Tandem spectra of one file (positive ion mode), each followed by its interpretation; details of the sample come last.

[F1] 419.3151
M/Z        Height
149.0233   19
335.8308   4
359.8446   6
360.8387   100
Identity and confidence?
Ion C26H43O4+, likely [M+H]+ of C26H42O4; structure open. Much of the strong signal is not assigned to this ion. It comes off at 88.4 min.

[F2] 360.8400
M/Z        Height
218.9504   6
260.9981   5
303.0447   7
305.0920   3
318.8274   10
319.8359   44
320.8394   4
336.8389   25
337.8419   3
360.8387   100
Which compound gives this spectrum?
Likely inorganic or metal-containing ion. It comes off at 88.5 min.

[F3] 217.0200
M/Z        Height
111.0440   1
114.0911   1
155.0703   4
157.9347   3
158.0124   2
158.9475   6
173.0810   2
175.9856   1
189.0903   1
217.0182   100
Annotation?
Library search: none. No formula scored well. It comes off at 88.6 min.

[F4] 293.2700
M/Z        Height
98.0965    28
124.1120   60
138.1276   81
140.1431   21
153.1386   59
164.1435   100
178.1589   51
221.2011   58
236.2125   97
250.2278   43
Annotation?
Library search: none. Formula candidates: C17H33N4+ (score 0.88, explains 95%). If right, neutral C17H32N4, [M+H]+. Assuming C17H33N4+: peaks explained: 250.2278 C15H28N3+, 236.2125 C14H26N3+, 221.2011 C14H25N2+, 178.1589 C12H20N+, 164.1435 C11H18N+, 153.1386 C9H17N2+, 140.1431 C9H18N+, 138.1276 C9H16N+, 124.1120 C8H14N+, 98.0965 C6H12N+. It comes off at 88.7 min.

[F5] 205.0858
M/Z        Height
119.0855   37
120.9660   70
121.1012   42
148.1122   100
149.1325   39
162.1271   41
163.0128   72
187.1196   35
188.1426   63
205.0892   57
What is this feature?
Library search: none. No formula scored well. Neutral losses: C3H2O3 to 119.0855. Small ions: 119.0855 C9H11+. It comes off at 88.8 min.

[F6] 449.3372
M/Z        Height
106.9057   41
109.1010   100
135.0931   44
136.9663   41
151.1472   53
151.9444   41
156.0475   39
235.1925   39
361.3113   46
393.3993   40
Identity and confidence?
Tentative composition C26H45N2O4+. It comes off at 88.9 min.

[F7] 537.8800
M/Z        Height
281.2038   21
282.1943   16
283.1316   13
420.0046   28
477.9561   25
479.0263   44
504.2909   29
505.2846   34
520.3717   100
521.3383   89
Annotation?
Likely inorganic or metal-containing ion. This scan alone may not settle the call. It comes off at 89.0 min.

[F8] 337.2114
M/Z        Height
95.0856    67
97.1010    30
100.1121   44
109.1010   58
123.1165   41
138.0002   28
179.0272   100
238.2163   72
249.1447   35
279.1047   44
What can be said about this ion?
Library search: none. No formula scored well. Small ions: 123.1165 C9H15+, 109.1010 C8H13+, 100.1121 C6H14N+, 97.1010 C7H13+, 95.0856 C7H11+. It comes off at 89.0 min.

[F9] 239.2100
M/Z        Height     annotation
124.1120   7          C8H14N+
138.1275   5          C9H16N+
139.1116   5          C9H15O+
164.1433   6          C11H18N+
182.1537   35         C11H20NO+
196.1693   11         C12H22NO+
197.0403   6
221.2010   8          C14H25N2+
222.1850   14         C14H24NO+
239.2115   100        precursor
Identity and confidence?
Ion C14H27N2O+, likely [M+H]+ of C14H26N2O; structure open. It comes off at 89.1 min.

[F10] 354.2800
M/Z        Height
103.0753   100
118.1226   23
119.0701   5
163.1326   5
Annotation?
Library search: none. No formula scored well. Small ions: 119.0701 C5H11O3+, 118.1226 C6H16NO+. It comes off at 89.2 min.

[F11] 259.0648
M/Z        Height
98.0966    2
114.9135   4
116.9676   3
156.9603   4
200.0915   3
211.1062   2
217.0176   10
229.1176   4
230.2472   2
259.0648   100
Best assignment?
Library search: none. No formula scored well. Neutral losses: C3H6 to 217.0176. It comes off at 89.2 min.

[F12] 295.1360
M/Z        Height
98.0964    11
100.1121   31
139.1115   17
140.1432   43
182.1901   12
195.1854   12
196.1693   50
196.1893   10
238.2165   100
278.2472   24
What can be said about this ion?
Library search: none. No formula scored well. Small ions: 100.1121 C6H14N+, 98.0964 C6H12N+. It comes off at 89.2 min.

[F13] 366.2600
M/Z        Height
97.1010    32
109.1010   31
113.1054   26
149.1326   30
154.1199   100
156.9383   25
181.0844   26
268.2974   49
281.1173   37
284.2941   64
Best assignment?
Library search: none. No formula scored well. Small ions: 149.1326 C11H17+, 109.1010 C8H13+, 97.1010 C7H13+. It comes off at 89.2 min.

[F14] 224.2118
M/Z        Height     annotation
98.0963    10         C6H12N+
100.1120   10         C6H14N+
124.1119   10         C8H14N+
125.1072   20         C7H13N2+
138.1276   9          C9H16N+
164.1432   100        C11H18N+
167.1540   47         C10H19N2+
181.1697   12         C11H21N2+
182.1535   34
207.1853   16         C13H23N2+
Best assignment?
Ion C13H26N3+, likely [M+H]+ of C13H25N3; structure open. It comes off at 89.3 min.
Chance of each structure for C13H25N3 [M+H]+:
  CC(C)C1N2CC3(C)CN1CC(C)(C2)C3N 0.11
  not listed 0.89

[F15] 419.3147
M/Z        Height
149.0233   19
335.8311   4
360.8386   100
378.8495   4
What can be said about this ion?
Ion C26H43O4+, likely [M+H]+ of C26H42O4; structure open. Much of the strong signal is not assigned to this ion. It comes off at 89.4 min.

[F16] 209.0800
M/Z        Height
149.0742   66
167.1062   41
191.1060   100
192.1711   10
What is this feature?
Tentative composition C11H13O4+. This scan alone may not settle the call. Much of the strong signal is not assigned to this ion. It comes off at 89.5 min.

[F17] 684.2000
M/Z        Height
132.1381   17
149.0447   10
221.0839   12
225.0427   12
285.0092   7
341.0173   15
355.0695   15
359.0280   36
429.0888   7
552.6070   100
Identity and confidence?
Likely siloxane background ion. It comes off at 89.6 min.

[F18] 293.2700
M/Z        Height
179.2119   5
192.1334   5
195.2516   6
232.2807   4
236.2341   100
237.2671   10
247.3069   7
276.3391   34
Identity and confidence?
Composition C17H33N4+; not identified further. This scan alone may not settle the call. Much of the strong signal is not assigned to this ion. It comes off at 89.8 min.

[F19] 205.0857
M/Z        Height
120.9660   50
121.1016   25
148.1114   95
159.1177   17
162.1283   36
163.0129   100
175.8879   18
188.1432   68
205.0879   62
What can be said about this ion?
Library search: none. No formula scored well. Small ions: 121.1016 C9H13+. It comes off at 89.8 min.

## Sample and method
Organism: Homo sapiens
Acquired on: LTQ Orbitrap Velos
Preparation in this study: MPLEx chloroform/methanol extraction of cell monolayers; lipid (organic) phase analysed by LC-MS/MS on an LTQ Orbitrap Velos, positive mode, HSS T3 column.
Run details: method: lipidomics LC-MS/MS positive mode, HSS T3 column, LTQ Orbitrap Velos; time: 24 h; treatment: mock infection; material: primary human airway epithelial cells
Study: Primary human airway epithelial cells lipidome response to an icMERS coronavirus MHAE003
